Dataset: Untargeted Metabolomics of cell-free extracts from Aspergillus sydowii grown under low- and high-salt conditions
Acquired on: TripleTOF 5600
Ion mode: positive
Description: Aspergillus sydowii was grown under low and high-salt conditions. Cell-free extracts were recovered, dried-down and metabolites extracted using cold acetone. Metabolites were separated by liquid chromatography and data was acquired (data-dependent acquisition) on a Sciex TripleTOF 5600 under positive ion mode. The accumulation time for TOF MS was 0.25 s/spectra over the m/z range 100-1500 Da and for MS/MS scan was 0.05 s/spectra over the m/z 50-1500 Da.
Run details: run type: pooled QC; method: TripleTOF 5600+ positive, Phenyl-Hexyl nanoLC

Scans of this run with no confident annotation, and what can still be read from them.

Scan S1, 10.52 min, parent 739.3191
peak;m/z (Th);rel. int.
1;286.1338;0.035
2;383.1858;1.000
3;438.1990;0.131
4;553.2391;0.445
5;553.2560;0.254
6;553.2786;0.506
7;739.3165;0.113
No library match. Formula: undetermined.

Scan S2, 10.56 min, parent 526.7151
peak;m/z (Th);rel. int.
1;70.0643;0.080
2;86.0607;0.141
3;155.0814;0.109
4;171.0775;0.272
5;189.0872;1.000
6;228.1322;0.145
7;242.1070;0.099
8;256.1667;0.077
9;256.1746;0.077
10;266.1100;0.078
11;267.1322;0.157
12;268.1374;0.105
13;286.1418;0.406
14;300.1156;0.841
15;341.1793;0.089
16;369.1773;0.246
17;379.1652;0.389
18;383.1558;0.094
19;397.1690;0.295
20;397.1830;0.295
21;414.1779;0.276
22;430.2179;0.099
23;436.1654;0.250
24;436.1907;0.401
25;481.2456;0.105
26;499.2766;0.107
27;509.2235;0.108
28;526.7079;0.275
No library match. Formula: undetermined. Fragments with one fitting formula: 86.0607 C4H8NO+, 70.0643 C4H8N+.

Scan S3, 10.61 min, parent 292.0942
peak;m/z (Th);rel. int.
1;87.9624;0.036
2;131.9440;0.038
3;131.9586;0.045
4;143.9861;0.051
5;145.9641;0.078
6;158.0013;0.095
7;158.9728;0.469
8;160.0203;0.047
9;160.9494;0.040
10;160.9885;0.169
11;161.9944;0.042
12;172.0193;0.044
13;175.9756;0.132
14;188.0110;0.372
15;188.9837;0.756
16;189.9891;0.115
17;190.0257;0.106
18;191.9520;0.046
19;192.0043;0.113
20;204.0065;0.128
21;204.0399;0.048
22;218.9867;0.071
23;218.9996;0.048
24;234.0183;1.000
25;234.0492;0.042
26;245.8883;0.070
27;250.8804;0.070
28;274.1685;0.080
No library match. Candidate ion formulas, none certain: C11H19NO6P+ (75% of fragment height).

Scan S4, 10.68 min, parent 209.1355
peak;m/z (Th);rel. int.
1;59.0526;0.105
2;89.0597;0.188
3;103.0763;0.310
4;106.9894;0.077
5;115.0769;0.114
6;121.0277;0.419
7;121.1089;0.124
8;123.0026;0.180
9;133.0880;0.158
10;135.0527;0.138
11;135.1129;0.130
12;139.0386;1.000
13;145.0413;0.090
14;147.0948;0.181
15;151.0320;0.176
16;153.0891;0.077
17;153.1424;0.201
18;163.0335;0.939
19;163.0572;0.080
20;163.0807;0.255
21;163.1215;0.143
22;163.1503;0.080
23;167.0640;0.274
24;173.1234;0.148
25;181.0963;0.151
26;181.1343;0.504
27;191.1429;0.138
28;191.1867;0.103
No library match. Formula: undetermined.

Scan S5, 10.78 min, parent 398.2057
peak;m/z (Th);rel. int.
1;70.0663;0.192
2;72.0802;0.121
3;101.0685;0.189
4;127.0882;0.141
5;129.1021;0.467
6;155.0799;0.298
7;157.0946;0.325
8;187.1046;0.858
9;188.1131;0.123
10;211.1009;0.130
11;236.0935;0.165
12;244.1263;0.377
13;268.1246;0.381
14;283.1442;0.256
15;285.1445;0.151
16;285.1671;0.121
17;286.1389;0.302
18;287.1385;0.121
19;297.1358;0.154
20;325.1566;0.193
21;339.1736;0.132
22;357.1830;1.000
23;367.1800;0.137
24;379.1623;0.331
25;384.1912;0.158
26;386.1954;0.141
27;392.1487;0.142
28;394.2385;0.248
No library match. Formula: undetermined. Fragments with one fitting formula: 72.0802 C4H10N+, 70.0663 C4H8N+. Often a marker: 70.0663 (proline immonium); isomers are possible.

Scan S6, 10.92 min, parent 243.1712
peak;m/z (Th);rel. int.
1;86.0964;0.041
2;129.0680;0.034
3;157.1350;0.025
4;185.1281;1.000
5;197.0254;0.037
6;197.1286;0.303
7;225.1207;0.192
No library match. Candidate ion formulas, none certain: C12H23N2O3+ (57% of fragment height). Losses from the precursor: C2H6O to 197.1286.

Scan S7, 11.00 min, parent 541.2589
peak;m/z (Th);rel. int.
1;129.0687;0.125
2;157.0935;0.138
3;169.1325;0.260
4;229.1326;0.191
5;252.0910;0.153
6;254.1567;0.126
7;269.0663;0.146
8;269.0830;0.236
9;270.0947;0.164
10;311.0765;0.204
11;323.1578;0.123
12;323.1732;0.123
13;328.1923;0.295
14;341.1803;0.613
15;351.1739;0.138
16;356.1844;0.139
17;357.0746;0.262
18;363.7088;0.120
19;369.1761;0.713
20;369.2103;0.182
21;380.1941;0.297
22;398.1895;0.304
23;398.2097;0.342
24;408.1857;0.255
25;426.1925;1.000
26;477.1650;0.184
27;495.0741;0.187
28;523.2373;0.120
Likely formula C23H36N6O9 ([M+H]+, ion C23H37N6O9+). Class: Polypeptides. A better scan would help confirm this.
Annotated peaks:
- 129.0687 C10H9+
- 229.1326 C14H17N2O+
- 311.0765 C14H15O8+
- 328.1923 C20H26NO3+
- 351.1739 C14H27N2O8+
- 398.2097 C22H28N3O4+
- 408.1857 C18H26N5O6+

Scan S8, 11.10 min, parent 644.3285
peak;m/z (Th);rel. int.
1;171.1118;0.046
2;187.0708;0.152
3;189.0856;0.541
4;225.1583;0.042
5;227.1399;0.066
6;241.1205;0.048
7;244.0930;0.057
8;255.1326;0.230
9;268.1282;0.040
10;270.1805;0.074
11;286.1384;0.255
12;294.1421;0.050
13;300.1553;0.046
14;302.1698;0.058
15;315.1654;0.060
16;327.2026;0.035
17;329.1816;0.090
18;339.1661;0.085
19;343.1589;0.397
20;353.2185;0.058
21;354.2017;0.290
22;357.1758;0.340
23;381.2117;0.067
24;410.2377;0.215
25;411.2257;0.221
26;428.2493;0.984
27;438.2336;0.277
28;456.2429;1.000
Likely formula C27H45N7O11 ([M+H]+, ion C27H46N7O11+).
Annotated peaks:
- 187.0708 C7H11N2O4+
- 227.1399 C11H19N2O3+
- 270.1805 C13H24N3O3+
- 294.1421 C9H20N5O6+

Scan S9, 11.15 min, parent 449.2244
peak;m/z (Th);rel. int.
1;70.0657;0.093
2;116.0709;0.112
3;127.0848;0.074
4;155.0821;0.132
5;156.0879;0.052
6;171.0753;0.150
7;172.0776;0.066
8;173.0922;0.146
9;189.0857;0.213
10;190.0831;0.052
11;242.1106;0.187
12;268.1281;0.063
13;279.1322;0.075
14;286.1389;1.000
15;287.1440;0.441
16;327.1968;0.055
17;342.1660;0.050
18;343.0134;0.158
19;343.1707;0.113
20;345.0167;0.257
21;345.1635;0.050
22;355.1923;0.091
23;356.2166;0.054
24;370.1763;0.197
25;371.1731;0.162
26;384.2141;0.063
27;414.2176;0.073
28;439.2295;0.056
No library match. Formula: undetermined. Fragments with one fitting formula: 116.0709 C5H10NO2+, 70.0657 C4H8N+.

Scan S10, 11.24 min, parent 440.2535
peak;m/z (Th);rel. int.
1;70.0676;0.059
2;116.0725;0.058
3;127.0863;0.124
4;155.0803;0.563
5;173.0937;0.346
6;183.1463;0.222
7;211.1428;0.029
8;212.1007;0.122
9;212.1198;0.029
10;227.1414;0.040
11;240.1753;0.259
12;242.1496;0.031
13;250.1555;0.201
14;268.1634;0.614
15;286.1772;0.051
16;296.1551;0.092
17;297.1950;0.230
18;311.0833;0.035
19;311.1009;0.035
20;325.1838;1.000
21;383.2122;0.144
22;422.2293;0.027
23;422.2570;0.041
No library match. Candidate ion formulas, none certain: C25H34N3O4+ (79% of fragment height).

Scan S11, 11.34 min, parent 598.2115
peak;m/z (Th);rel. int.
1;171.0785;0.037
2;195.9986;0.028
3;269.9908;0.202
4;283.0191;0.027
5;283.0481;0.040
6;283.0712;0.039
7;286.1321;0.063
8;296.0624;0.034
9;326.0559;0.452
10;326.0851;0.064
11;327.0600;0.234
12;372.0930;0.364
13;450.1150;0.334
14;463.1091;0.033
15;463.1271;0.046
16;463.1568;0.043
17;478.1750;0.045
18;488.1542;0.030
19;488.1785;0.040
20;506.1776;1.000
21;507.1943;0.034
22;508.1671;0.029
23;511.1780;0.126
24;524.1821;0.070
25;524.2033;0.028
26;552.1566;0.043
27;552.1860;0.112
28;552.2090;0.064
Ion formula probably C27H36NO14+.
Annotated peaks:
- 326.0559 C6H16NO14+
- 326.0851 C14H16NO8+
- 372.0930 C15H18NO10+
- 463.1568 C23H27O10+
- 488.1785 C21H30NO12+
- 511.1780 C24H31O12+ (loss of C3H5NO2)
- 552.2090 C26H34NO12+ (loss of CH2O2)

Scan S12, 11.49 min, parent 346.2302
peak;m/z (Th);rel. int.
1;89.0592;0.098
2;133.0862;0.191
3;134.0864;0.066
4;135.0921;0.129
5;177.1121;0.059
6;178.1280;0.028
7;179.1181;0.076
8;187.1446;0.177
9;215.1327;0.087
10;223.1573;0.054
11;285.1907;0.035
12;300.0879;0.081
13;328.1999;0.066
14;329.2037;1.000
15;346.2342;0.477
Ion formula probably C16H32N3O5+.

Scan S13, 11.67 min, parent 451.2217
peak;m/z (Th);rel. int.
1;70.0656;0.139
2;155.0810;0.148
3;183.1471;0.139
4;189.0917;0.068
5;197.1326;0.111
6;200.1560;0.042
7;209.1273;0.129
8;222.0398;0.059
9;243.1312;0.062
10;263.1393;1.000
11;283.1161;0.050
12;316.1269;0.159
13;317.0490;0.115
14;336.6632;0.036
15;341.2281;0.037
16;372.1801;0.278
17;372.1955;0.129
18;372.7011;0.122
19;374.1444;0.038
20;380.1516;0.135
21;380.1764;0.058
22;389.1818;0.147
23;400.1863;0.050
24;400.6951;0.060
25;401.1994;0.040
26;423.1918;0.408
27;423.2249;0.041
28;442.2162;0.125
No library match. Formula: undetermined. Losses from the precursor: C2H4 to 423.1918. Fragments with one fitting formula: 70.0656 C4H8N+.

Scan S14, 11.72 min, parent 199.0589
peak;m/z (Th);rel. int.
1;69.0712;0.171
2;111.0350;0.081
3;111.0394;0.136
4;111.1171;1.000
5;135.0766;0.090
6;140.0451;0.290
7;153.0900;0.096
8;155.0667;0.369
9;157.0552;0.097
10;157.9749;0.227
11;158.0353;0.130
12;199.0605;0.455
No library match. Formula: undetermined. Fragments with one fitting formula: 69.0712 C5H9+.

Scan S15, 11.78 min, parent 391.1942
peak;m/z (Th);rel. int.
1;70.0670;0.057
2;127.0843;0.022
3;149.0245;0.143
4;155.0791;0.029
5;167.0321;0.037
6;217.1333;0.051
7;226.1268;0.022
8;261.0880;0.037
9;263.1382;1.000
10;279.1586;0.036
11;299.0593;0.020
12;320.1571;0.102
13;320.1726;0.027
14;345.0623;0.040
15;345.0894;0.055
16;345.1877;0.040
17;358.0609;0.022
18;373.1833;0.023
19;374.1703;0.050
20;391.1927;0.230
Ion formula probably C19H27N4O5+.
Annotated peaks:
- 149.0245 C8H5O3+
- 217.1333 C13H17N2O+
- 263.1382 C14H19N2O3+
- 374.1703 C19H24N3O5+ (loss of NH3)
Possible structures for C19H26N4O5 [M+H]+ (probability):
- Gln-Pro-Phe, NC(=O)CCC(N)C(=O)N1CCCC1C(=O)NC(Cc1ccccc1)C(=O)O 0.11
- not listed 0.89

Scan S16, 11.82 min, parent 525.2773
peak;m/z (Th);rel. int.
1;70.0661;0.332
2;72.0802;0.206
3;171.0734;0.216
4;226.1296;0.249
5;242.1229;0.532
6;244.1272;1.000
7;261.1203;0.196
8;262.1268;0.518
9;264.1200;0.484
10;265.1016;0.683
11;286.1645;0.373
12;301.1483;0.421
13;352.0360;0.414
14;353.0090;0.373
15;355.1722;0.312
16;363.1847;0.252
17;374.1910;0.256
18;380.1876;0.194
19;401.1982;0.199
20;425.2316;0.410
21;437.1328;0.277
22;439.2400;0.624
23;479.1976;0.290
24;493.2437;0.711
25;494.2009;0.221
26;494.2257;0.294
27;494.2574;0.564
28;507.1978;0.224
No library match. Formula: undetermined. Fragments with one fitting formula: 72.0802 C4H10N+, 70.0661 C4H8N+. Often a marker: 70.0661 (proline immonium); isomers are possible.

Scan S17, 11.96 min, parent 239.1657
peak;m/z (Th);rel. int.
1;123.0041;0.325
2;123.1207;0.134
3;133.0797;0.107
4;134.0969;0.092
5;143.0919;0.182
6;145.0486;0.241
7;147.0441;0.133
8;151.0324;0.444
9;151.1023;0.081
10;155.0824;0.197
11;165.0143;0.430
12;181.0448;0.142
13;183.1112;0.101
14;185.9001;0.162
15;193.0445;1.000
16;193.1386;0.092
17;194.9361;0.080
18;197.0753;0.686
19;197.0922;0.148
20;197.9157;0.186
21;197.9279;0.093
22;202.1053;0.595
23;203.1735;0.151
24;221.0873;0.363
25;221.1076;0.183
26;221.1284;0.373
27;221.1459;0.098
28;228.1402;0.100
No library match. Formula: undetermined.

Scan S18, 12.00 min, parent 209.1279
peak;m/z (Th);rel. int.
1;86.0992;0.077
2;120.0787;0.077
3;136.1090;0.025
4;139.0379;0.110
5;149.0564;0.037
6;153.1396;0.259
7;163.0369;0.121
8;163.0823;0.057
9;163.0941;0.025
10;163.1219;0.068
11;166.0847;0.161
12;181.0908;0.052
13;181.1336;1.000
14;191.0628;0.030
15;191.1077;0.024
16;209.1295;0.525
Ion formula probably C11H17N2O2+.
Annotated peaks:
- 153.1396 C9H17N2+ (loss of C2O2)
- 163.1219 C10H15N2+ (loss of CH2O2)
- 181.1336 C10H17N2O+ (loss of CO)
- 209.1295 C11H17N2O2+ precursor

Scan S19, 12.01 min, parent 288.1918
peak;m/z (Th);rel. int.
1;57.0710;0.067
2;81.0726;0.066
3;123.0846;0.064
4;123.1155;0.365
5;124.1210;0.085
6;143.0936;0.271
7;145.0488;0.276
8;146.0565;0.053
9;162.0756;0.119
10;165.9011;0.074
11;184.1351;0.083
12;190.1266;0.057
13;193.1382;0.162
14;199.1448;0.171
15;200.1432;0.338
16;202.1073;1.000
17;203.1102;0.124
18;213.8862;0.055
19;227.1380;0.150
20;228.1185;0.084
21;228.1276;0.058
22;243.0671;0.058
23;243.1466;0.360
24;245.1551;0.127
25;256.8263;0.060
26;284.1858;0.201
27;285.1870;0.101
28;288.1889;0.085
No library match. Candidate ion formulas, none certain: C13H26N3O4+ (55% of fragment height). Fragments with one fitting formula: 57.0710 C4H9+.
